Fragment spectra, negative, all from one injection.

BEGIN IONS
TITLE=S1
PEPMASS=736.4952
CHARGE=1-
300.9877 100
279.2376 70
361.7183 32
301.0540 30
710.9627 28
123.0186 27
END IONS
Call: Composition C41H71NO8P-; not identified further. A better scan would help confirm this. Retention 7.3 min. Collision energy 40.

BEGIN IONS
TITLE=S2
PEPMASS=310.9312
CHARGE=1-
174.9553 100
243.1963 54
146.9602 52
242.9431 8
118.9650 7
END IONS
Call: Reads as inorganic or metal-containing ion. (p = 0.80). Retention 7.3 min. Collision energy 40.

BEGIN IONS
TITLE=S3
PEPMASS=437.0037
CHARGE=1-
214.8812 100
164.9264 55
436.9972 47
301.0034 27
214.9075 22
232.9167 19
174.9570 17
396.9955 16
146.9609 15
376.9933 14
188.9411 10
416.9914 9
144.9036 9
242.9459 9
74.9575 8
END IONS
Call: Reads as inorganic or metal-containing ion. (p = 0.65) The spectrum may be mixed. Retention 7.3 min. Collision energy 40.

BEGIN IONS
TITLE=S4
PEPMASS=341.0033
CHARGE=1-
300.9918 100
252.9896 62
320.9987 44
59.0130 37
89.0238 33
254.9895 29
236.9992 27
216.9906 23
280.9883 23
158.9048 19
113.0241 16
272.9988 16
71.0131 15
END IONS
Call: No confident match or formula. The spectrum may be mixed. Retention 7.3 min. Collision energy 40.

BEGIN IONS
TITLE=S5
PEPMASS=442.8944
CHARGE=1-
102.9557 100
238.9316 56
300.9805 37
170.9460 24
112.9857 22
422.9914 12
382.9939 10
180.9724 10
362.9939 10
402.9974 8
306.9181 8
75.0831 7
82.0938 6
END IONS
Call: Reads as inorganic or metal-containing ion. (p = 0.80) The spectrum may be mixed. Retention 7.3 min. Collision energy 40.

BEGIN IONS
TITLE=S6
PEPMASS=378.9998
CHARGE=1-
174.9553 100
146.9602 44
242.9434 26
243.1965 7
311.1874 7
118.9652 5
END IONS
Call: Reads as inorganic or metal-containing ion. (p = 0.80) The spectrum may be mixed. Retention 7.3 min. Collision energy 40.

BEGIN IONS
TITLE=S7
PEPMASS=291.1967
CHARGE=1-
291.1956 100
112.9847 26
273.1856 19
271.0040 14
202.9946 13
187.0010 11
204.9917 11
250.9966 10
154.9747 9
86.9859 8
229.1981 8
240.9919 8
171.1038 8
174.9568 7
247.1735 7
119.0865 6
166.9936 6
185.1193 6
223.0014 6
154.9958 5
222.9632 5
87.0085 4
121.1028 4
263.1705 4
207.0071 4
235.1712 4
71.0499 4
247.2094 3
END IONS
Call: Likely formula C18H28O3 ([M-H]-, ion C18H27O3-). Retention 7.3 min. Collision energy 40.

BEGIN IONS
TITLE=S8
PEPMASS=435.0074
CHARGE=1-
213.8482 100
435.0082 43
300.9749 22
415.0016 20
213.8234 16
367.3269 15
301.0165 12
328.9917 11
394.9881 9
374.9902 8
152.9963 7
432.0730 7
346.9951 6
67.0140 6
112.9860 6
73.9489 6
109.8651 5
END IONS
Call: Ion formula probably C14H10F7N2O2S2-. Much of the strong signal is not assigned to this ion. The spectrum may be mixed. Retention 7.3 min. Collision energy 40.

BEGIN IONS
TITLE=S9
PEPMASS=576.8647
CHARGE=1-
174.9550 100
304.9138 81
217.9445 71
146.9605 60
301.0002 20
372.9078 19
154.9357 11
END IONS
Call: Reads as inorganic or metal-containing ion. (p = 0.80) The spectrum may be mixed. Retention 7.3 min. Collision energy 40.

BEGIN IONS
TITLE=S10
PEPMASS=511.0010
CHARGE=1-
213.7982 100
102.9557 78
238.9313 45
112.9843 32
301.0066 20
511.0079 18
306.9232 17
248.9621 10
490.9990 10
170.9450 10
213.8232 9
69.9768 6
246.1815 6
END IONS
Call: Reads as inorganic or metal-containing ion. (p = 0.65) The spectrum may be mixed. Retention 7.3 min. Collision energy 40.

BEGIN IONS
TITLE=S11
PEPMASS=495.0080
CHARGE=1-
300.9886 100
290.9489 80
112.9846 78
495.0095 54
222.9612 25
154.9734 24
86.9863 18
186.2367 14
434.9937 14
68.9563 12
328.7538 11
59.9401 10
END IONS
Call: Reads as inorganic or metal-containing ion. (p = 0.65) The spectrum may be mixed. Retention 7.3 min. Collision energy 40.

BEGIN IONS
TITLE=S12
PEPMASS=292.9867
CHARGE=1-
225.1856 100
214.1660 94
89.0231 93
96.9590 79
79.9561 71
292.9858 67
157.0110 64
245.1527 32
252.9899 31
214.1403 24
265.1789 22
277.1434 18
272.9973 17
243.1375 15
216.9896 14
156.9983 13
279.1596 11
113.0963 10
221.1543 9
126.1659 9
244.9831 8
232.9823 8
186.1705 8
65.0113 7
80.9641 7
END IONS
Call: No annotation. The spectrum may be mixed. Retention 7.3 min. Collision energy 40.

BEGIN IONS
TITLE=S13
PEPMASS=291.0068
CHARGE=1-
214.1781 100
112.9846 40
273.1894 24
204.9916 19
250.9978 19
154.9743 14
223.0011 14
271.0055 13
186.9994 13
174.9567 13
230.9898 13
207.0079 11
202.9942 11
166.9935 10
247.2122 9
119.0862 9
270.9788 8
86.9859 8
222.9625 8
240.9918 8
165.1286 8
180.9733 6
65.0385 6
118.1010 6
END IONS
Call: No confident match or formula. The spectrum may be mixed. Retention 7.3 min. Collision energy 40.

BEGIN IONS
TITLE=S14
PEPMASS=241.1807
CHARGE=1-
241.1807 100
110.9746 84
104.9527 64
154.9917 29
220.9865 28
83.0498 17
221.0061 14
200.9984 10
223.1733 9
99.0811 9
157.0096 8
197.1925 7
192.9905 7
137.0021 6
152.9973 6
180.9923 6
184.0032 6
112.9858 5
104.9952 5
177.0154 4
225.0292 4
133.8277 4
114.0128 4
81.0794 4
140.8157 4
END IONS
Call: No annotation. The spectrum may be mixed. Retention 7.3 min. Collision energy 40.

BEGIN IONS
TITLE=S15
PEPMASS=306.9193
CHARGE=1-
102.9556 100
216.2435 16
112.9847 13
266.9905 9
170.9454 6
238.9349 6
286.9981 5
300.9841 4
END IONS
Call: Reads as inorganic or metal-containing ion. (p = 0.80). Retention 7.3 min. Collision energy 40.

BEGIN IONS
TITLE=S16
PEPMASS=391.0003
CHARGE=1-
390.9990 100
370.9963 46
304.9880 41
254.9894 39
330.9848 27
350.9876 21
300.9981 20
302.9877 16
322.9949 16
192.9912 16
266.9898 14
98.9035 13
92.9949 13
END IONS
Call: Reads as metal adduct ion. (p = 0.57) The spectrum may be mixed. Retention 7.3 min. Collision energy 40.

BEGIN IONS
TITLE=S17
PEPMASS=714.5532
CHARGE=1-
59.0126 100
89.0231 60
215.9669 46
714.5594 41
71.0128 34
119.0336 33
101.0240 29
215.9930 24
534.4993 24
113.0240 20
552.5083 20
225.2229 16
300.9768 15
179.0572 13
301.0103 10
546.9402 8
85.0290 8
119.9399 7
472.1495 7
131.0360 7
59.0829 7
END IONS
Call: Likely formula C40H77NO9 ([M-H]-, ion C40H76NO9-). (p = 0.88). Retention 7.3 min. Collision energy 40.
Assigned peaks: 59.0126 = C2H3O2- | 71.0128 = C3H3O2- | 85.0290 = C4H5O2- | 89.0231 = C3H5O3- | 101.0240 = C4H5O3- | 113.0240 = C5H5O3- | 119.0336 = C4H7O4- | 179.0572 = C9H9NO3-• | 534.4993 = C38H64N- loss of C2H12O9

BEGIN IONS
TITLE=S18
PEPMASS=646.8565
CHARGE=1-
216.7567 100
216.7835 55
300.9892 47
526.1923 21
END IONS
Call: Reads as inorganic or metal-containing ion. (p = 0.65). Retention 7.3 min. Collision energy 40.

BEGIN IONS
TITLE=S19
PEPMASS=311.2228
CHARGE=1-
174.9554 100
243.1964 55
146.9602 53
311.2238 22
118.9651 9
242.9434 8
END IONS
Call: Ion formula probably C18H31O4-. Another ion of the same compound would help confirm this. Much of the strong signal is not assigned to this ion. The spectrum may be mixed. Retention 7.3 min. Collision energy 40.

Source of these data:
Species: Triticum aestivum
Instrument: Thermo Q Exactive HF-X Orbitrap
Material: grain
Extract: 80% methanol
Method: negative polarity, C18
Strain: Zhengmai 7698
Run details: cultivar: ZM7698; chromatography: Reversed phase; Thermo Hypersil GOLD C18 (100 x 2.1mm, 1.9um)
Data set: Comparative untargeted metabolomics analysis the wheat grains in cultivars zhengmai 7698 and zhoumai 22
